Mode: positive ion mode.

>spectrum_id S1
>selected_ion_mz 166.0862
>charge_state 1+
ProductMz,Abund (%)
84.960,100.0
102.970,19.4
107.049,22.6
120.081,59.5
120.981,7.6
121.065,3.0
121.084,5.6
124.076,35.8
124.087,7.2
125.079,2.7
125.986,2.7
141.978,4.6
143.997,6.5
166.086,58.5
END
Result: Composition C9H12NO2+; not identified further. Possibly formed in the source. Retention 0.9 min.

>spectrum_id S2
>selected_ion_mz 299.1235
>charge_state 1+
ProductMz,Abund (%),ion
70.065,33.4,C4H8N+
86.097,26.1,C5H12N+
87.044,18.9,C4H7O2+
116.071,34.3,C5H10NO2+
178.086,34.6,C10H12NO2+
187.108,29.3,C8H15N2O3+
194.081,53.9,C10H12NO3+
221.092,41.5,C11H13N2O3+ (C2H6O3 lost)
222.076,100.0,C11H12NO4+ (C2H7NO2 lost)
236.092,27.3,C12H14NO4+ (CH5NO2 lost)
239.103,36.5,C11H15N2O4+ (C2H4O2 lost)
246.076,40.8,C13H12NO4+ (2 H2O + NH3 lost)
264.086,90.2,C13H14NO5+ (H2O + NH3 lost)
265.090,17.7,
END
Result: Tentative composition C13H19N2O6+. Estimated probability 0.74. Retention 0.9 min.
Possible structures for C13H15NO6 [M+NH4]+ (probability): O=C(O)CCc1cc(O)c2n(c1=O)C(C(=O)O)CCC2: 16%; none of these: 84%

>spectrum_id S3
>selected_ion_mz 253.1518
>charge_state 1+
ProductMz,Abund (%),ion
60.045,31.1,C2H6NO+
70.065,3.8,C4H8N+
84.081,6.8,C5H10N+
86.096,4.0,C5H12N+
104.107,5.1,C5H14NO+
120.081,42.1,C8H10N+
121.084,4.2,
140.034,9.9,
140.068,17.9,C5H11NNaO2+
154.084,14.2,C6H13NNaO2+ (C5H9NO lost)
166.086,55.1,C9H12NO2+ (C2H10NNaO lost)
167.090,6.8,
207.113,12.3,
253.152,100.0,C11H22N2NaO3+ precursor
END
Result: Tentative composition C11H22N2NaO3+. Class: Carboxylic acids and derivatives. Estimated probability 0.72. Retention 0.9 min.

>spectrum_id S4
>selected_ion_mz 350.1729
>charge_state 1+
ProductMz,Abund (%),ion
70.065,42.7,C4H8N+
84.081,46.1,C5H10N+
86.096,63.0,C5H12N+
116.071,100.0,C5H10NO2+
132.102,62.2,C6H14NO2+
136.076,45.0,C8H10NO+
143.118,38.6,C7H15N2O+
185.129,22.9,C9H17N2O2+
189.123,36.9,C8H17N2O3+
207.113,31.8,C11H15N2O2+
217.137,27.6,
220.134,21.9,C13H18NO2+
231.134,54.2,C10H19N2O4+
267.134,26.4,C13H19N2O4+ (C4H5NO lost)
END
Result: Tentative composition C17H24N3O5+. A better scan would help confirm this. Estimated probability 0.71. Retention 0.9 min.
Possible structures for C17H23N3O5 [M+H]+ (probability): Ala-Tyr-Pro, CC(N)C(=O)NC(Cc1ccc(O)cc1)C(=O)N1CCCC1C(=O)O: 7%; Tyr-Ala-Pro, CC(NC(=O)C(N)Cc1ccc(O)cc1)C(=O)N1CCCC1C(=O)O: 6%; none of these: 87%

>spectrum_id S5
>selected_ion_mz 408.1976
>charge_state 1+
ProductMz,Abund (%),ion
70.065,32.3,C4H8N+
86.096,40.5,C5H12N+
120.081,25.5,C8H10N+
132.102,25.1,C6H14NO2+
166.086,49.3,C9H12NO2+
183.113,27.7,C9H15N2O2+
187.108,26.0,C8H15N2O3+
188.071,100.0,C11H10NO2+
205.097,28.1,C11H13N2O2+
212.092,68.8,C10H14NO4+
229.118,83.4,C10H17N2O4+
246.144,24.1,C10H20N3O4+
271.128,24.4,C12H19N2O5+
288.155,32.3,C12H22N3O5+
END
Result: Tentative composition C16H30N3O9+. A better scan would help confirm this. Estimated probability 0.71. Retention 1.0 min.

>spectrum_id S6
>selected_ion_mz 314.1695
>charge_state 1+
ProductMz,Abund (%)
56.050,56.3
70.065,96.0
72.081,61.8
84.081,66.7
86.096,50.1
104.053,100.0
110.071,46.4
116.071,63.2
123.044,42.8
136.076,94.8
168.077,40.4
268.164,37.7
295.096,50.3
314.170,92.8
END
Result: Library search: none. Formula: undetermined. Precursor loses CH2O2 to 268.164. By mass alone: 116.071 C5H10NO2+, 86.096 C5H12N+, 84.081 C5H10N+, 72.081 C4H10N+, 70.065 C4H8N+, 56.050 C3H6N+. Possible markers: 86.096 (leucine or isoleucine immonium), 84.081 (lysine or pipecolate immonium), 70.065 (proline immonium). Retention 1.0 min.

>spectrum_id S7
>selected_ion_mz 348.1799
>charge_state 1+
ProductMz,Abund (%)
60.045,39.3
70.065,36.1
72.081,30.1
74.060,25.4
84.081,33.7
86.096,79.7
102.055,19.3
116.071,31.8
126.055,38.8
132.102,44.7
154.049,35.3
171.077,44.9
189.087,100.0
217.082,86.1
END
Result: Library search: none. Formula: undetermined. By mass alone: 116.071 C5H10NO2+, 102.055 C4H8NO2+, 86.096 C5H12N+, 84.081 C5H10N+, 74.060 C3H8NO+, 72.081 C4H10N+, 70.065 C4H8N+, 60.045 C2H6NO+. Possible markers: 86.096 (leucine or isoleucine immonium), 84.081 (lysine or pipecolate immonium), 70.065 (proline immonium). Retention 1.0 min.

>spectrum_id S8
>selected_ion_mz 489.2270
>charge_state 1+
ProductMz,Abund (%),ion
70.065,42.0,C4H8N+
84.044,31.4,C4H6NO+
84.081,31.2,C5H10N+
86.096,100.0,C5H12N+
87.055,53.1,C3H7N2O+
102.055,43.1,C4H8NO2+
116.071,31.2,C5H10NO2+
143.118,35.0,C7H15N2O+
216.098,30.7,C8H14N3O4+
226.083,32.4,C9H12N3O4+
229.117,34.4,C10H17N2O4+
230.113,29.7,C9H16N3O4+
244.093,71.4,C9H14N3O5+
246.145,33.3,C10H20N3O4+
END
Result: [M+H]+ of C19H32N6O9; a weak lead is CCC(C)C(NC(=O)C(CC(N)=O)NC(=O)C(CCC(=O)O)NC(=O)C(N)CC(N)=O)C(=O)O or something close to it. A better scan would help confirm this. Estimated probability 0.50. Retention 1.0 min.
Possible structures for C19H32N6O9 [M+H]+ (probability): CCC(C)C(NC(=O)C(CC(N)=O)NC(=O)C(CCC(=O)O)NC(=O)C(N)CC(N)=O)C(=O)O: 15%; CC(C)CC(NC(=O)C(CC(N)=O)NC(=O)C(CCC(=O)O)NC(=O)C(N)CC(N)=O)C(=O)O (in silico): 4%; none of these: 81%

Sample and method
Organism or sample type: Mus musculus
MS platform: Q Exactive
Study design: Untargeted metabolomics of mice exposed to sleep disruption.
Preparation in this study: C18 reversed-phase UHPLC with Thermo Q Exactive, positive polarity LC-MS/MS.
Strain: C57BL/6N
Method: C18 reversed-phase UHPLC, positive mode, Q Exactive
Treatment: sleep disruption (group not specified)
Study: ONR MouseStudy
Accession: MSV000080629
